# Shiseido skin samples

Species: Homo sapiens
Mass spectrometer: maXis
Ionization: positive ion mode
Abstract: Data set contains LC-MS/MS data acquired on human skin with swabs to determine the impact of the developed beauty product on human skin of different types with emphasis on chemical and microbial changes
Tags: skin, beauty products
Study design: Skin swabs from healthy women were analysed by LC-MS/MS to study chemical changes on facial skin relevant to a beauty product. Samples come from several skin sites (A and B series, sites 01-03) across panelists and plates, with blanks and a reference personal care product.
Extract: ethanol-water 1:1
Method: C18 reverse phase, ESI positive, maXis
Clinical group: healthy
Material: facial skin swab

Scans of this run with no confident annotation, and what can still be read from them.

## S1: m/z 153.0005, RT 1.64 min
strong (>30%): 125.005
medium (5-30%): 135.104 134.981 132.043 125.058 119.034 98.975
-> Losses from the precursor: CO to 125.005. Ranked ion formulas (unconfirmed): C7H5O2S+ 0.37. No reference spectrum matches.

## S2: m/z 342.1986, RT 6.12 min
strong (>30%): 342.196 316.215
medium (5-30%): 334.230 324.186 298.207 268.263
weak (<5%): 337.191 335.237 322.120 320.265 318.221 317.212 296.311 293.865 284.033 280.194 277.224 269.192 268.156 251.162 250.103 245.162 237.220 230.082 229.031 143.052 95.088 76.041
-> Losses from the precursor: H2O to 324.186, CO2 to 298.207. By mass alone: 76.041 C2H6NO2+. No formula scored well. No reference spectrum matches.

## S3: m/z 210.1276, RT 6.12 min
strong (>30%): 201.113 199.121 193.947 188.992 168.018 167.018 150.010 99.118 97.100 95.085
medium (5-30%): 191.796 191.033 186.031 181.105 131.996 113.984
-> By mass alone: 99.118 C7H15+, 97.100 C7H13+. No formula scored well. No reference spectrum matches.

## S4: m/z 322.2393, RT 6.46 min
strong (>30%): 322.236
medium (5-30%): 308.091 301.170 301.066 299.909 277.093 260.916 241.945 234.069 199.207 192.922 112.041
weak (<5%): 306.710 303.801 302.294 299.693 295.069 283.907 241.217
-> Best ion formula, uncertain: C17H33NNaO3+. Another ion of the same compound would help confirm this.

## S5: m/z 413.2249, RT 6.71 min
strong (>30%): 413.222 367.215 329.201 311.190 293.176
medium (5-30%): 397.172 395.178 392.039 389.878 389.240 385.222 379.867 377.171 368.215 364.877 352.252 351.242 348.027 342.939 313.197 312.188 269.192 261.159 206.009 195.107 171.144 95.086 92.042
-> No formula scored well. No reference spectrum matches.
